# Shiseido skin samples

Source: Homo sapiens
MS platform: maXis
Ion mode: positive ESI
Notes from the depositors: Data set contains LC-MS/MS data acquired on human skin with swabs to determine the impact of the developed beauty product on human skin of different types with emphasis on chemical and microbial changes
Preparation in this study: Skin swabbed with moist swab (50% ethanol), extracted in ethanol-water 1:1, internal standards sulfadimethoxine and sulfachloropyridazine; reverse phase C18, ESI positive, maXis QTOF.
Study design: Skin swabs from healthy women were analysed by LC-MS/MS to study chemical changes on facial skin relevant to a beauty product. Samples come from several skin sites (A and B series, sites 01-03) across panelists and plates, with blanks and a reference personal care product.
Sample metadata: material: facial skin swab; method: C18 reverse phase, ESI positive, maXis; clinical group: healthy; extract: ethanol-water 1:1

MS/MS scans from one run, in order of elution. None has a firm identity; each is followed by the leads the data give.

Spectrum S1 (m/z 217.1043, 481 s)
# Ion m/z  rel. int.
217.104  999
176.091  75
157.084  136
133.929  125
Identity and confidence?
[M+H]+ of C6H12N6O3, probably OCNc1nc(NCO)nc(NCO)n1.
Ranked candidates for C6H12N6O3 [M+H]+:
  0.77 OCNc1nc(NCO)nc(NCO)n1
  0.23 none of these

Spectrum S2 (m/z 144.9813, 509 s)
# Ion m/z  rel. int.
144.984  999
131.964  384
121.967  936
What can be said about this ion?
Probably not a sample metabolite as such: iron adduct ion, FeC3H7NO2+. This scan alone may not settle the call.

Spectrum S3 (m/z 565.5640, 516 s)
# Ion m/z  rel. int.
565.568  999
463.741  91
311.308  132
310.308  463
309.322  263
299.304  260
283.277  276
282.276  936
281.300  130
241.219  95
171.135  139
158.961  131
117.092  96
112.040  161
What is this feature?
Ion formula C36H73N2O2+; adduct and structure open. This scan alone may not settle the call.

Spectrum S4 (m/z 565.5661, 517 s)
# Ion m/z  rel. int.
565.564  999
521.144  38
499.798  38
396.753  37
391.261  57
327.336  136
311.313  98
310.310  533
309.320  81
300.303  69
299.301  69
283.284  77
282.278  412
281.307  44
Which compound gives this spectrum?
[M+H]+ of C36H72N2O2; probably N-[2-(hexadecanoylamino)ethyl]octadecanamide, CCCCCCCCCCCCCCCCCC(=O)NCCNC(=O)CCCCCCCCCCCCCCC or a near isomer. Class: Fatty Acyls.
Ranked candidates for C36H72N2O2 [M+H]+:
  0.75 N-[2-(hexadecanoylamino)ethyl]octadecanamide, CCCCCCCCCCCCCCCCCC(=O)NCCNC(=O)CCCCCCCCCCCCCCC
  0.25 none of these
Peak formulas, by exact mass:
  282.278 = C18H36NO+
  310.310 = C20H40NO+
  327.336 = C20H43N2O+
  565.564 = C36H73N2O2+ precursor

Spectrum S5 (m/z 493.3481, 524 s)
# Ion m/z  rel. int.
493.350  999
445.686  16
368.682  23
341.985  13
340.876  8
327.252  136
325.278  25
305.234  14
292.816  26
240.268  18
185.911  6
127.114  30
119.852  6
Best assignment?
Tentative composition C27H50NaO6+.
Peak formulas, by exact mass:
  127.114 = C8H15O+
  305.234 = C16H33O5+ (C11H17NaO lost)
  493.350 = C27H50NaO6+ precursor

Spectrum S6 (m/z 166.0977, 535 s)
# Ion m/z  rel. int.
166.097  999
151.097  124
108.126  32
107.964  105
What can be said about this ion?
Tentative composition C8H12N3O+. This scan alone may not settle the call.

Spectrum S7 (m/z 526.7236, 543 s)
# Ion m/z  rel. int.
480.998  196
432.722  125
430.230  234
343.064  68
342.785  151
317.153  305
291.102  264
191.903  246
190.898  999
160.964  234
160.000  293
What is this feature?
Likely inorganic or metal-containing ion. This scan alone may not settle the call.

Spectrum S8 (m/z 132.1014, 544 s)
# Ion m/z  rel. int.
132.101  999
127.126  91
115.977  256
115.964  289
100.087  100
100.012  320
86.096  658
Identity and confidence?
Likely formula C6H13NO2 ([M+H]+, ion C6H14NO2+).

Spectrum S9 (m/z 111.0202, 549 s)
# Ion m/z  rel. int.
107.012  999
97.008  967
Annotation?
Tentative composition C2H8O3P+. This scan alone may not settle the call.

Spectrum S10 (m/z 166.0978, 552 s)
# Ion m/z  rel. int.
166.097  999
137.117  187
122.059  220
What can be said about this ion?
Likely formula C8H11N3O ([M+H]+, ion C8H12N3O+). This scan alone may not settle the call.
Peak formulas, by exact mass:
  122.059 = C7H8NO+ (CH4N2 lost)
  166.097 = C8H12N3O+ precursor

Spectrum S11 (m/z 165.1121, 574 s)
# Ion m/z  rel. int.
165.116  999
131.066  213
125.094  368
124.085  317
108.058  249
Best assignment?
Tentative composition C8H13N4+. This scan alone may not settle the call.

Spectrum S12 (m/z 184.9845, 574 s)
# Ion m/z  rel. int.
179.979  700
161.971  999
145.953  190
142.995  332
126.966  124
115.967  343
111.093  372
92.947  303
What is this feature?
Likely inorganic or metal-containing ion. This scan alone may not settle the call.

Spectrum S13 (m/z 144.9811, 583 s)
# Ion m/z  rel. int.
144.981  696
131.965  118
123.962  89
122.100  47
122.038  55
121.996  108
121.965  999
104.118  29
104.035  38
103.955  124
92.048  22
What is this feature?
Likely inorganic or metal-containing ion.

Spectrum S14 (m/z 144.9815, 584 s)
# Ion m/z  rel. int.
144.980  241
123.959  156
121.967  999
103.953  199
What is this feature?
Likely inorganic or metal-containing ion.

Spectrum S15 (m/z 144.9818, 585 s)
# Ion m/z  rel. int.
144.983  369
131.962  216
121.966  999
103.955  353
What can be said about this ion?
Likely inorganic or metal-containing ion.
